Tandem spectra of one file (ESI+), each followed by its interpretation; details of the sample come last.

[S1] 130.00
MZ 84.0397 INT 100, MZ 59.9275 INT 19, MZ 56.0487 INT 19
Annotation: Likely inorganic or metal-containing ion. A better scan would help confirm this. (p = 0.78). RT = 10.8 min

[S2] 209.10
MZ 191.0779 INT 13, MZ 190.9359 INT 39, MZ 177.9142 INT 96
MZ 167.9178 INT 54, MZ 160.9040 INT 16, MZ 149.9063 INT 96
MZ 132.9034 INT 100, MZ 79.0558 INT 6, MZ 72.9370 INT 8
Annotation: Likely inorganic or metal-containing ion. (p = 0.80). RT = 10.8 min

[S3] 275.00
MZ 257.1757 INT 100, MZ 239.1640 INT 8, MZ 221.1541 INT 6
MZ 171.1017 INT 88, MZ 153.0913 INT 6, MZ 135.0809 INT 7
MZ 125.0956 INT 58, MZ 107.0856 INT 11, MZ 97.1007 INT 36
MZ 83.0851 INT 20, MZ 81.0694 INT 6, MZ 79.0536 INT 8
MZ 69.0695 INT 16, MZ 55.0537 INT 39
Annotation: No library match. No formula scored well. Fragments with one fitting formula: 69.0695 C5H9+. RT = 10.8 min

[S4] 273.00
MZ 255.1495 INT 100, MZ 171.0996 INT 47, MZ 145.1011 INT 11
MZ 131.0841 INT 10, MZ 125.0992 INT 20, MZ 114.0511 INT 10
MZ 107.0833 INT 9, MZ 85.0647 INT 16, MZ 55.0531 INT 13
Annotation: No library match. No formula scored well. RT = 10.8 min

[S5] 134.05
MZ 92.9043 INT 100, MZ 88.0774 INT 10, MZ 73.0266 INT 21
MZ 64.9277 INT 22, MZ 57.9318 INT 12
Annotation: Likely inorganic or metal-containing ion. A better scan would help confirm this. (p = 0.78). RT = 10.8 min

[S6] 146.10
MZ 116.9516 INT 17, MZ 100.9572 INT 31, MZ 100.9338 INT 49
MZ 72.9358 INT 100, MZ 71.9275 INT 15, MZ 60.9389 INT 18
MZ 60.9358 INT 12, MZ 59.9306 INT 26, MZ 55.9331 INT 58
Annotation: Likely inorganic or metal-containing ion. (p = 0.80). RT = 10.8 min

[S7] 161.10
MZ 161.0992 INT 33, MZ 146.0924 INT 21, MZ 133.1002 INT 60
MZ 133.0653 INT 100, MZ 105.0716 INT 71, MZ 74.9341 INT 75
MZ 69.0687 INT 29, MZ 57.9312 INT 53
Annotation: Likely inorganic or metal-containing ion. A better scan would help confirm this. (p = 0.78). RT = 10.8 min

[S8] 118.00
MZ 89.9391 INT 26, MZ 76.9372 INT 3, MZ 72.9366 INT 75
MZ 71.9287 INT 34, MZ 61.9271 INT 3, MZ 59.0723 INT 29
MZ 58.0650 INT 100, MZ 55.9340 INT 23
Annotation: Likely inorganic or metal-containing ion. (p = 0.80). RT = 10.8 min

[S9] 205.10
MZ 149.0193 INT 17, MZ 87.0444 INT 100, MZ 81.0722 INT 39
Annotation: Likely inorganic or metal-containing ion. A better scan would help confirm this. (p = 0.78). RT = 10.8 min

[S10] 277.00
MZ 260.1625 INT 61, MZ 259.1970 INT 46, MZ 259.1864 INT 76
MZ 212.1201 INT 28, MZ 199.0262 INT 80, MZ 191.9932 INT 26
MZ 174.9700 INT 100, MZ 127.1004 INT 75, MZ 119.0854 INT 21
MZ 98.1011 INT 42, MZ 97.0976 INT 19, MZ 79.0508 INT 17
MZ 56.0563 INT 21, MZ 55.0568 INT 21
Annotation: Likely inorganic or metal-containing ion. A better scan would help confirm this. (p = 0.78). RT = 10.8 min

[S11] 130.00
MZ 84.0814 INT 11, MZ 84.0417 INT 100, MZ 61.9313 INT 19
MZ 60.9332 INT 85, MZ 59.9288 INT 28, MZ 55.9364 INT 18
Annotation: Likely inorganic or metal-containing ion. (p = 0.80). RT = 10.8 min

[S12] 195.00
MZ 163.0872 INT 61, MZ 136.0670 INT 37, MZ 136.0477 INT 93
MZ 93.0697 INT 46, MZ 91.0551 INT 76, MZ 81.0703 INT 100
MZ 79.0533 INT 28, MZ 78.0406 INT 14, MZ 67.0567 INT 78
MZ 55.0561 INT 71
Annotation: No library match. No formula scored well. RT = 10.8 min

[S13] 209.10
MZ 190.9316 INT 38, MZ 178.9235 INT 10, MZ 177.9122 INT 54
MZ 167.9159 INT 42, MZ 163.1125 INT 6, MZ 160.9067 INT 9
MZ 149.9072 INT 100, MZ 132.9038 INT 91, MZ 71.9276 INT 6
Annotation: Likely inorganic or metal-containing ion. (p = 0.80). RT = 10.8 min

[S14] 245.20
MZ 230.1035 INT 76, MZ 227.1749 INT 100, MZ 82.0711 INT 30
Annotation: Likely inorganic or metal-containing ion. A better scan would help confirm this. (p = 0.78). RT = 10.8 min

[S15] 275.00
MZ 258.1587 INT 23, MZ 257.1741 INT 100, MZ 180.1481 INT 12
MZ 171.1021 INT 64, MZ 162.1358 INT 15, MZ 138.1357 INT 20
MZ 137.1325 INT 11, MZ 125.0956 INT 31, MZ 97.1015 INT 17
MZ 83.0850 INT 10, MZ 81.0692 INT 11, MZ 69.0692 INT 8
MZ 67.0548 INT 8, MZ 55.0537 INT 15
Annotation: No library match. No formula scored well. RT = 10.8 min

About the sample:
Organism or sample type: Mus musculus
MS platform: ABI Sciex 5600 TripleTOF
Material: serum
Treatment: none (chow diet)
Genotype: Ahr knockout (Ahr-/-)
Run details: chromatography: Reversed phase; ACQUITY UPLC BEH C18 (100 x 2.1mm,1.7um)
Study: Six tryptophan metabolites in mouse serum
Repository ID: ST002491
